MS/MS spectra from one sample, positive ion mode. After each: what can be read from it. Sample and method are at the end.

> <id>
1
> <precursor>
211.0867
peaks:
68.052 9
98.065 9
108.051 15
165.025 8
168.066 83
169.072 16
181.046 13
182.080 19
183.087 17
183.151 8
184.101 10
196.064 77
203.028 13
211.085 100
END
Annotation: Ion formula probably C13H11N2O+. A better scan would help confirm this. Eluted at 1.7 min.

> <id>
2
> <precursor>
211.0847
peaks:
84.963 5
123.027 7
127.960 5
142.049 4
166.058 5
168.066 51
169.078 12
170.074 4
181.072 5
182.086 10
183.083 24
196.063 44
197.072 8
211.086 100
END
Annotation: C13H11N2O+; most likely C13H10N2O as [M+H]+. No structure assigned. Eluted at 1.7 min.

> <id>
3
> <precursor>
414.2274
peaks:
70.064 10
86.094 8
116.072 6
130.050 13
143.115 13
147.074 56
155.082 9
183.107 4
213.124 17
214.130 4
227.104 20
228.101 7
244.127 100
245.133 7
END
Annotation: Ion formula probably C24H32NO5+. Another ion of the same compound would help confirm this. Some main peaks are unassigned, so the spectrum may be mixed. Eluted at 1.8 min.

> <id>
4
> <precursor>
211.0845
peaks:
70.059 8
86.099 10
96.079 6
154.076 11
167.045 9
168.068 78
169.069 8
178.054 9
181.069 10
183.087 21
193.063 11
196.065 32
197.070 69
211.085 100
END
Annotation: C13H11N2O+; most likely C13H10N2O as [M+H]+. No structure assigned. Confidence 0.88. Eluted at 1.9 min.
Peak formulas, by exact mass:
- 197.070 C12H9N2O+ loss of CH2
- 211.085 C13H11N2O+ (precursor)
Structure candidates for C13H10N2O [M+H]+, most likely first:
- 0.12 Pyocyanin, C[n+]1c2ccccc2nc2c([O-])cccc21
- 0.07 2-Methoxyphenazine, COc1ccc2nc3ccccc3nc2c1
- 0.05 1-Methoxyphenazine, COc1cccc2nc3ccccc3nc12
- 0.76 other

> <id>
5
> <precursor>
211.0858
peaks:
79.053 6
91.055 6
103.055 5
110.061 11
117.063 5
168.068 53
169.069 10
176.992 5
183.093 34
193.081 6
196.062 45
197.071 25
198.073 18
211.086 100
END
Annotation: Likely Pyocyanin, C[n+]1c2ccccc2nc2c([O-])cccc21 (C13H10N2O, [M+H]+). Class: Diazanaphthalenes. Confidence 0.86. Eluted at 2.0 min.
Peak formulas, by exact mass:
- 79.053 C6H7+ loss of C7H4N2O
- 91.055 C7H7+ loss of C6H4N2O
- 103.055 C8H7+ loss of C5H4N2O
- 183.093 C12H11N2+ loss of CO
- 197.071 C12H9N2O+ loss of CH2
- 211.086 C13H11N2O+ (precursor)
Structure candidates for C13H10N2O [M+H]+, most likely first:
- 0.86 Pyocyanin, C[n+]1c2ccccc2nc2c([O-])cccc21
- 0.14 other

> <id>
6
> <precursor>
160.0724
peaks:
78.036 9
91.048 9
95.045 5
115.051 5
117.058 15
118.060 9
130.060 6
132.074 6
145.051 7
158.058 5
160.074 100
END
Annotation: Ion formula probably C8H11NNaO+. A better scan would help confirm this. Eluted at 2.0 min.

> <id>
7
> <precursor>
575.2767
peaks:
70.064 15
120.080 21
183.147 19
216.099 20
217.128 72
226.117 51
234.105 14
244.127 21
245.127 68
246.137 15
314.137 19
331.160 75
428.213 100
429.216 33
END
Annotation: [M+H]+ of C27H38N6O8; probably NC(=O)CCC(NC(=O)C1CCCN1C(=O)C1CCCN1C(=O)C(N)Cc1ccccc1)C(=O)NC(CO)C(=O)O or a near isomer. Class: Polypeptides. Confidence 0.74. Eluted at 2.2 min.
Peak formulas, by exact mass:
- 70.064 C4H8N+
- 120.080 C8H10N+
- 217.128 C8H17N4O3+
- 234.105 C15H12N3+
- 245.127 C14H17N2O2+
- 246.137 C12H16N5O+
Structure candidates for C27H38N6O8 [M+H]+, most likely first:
- 0.74 NC(=O)CCC(NC(=O)C1CCCN1C(=O)C1CCCN1C(=O)C(N)Cc1ccccc1)C(=O)NC(CO)C(=O)O
- 0.26 other

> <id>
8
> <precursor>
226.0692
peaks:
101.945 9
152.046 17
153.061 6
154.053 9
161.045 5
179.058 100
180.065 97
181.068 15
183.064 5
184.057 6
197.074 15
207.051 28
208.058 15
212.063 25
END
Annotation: Ion formula probably C13H9N2O2+. What was isolated is the M+1 isotope of that ion. Eluted at 3.6 min.

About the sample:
Species: Pseudomonas aeruginosa
Instrument: microTOF LC
Study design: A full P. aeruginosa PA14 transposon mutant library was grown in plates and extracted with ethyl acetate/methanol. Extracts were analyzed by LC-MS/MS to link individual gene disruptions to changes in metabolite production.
Extract: ethyl acetate/methanol
Strain: PA14
Genotype: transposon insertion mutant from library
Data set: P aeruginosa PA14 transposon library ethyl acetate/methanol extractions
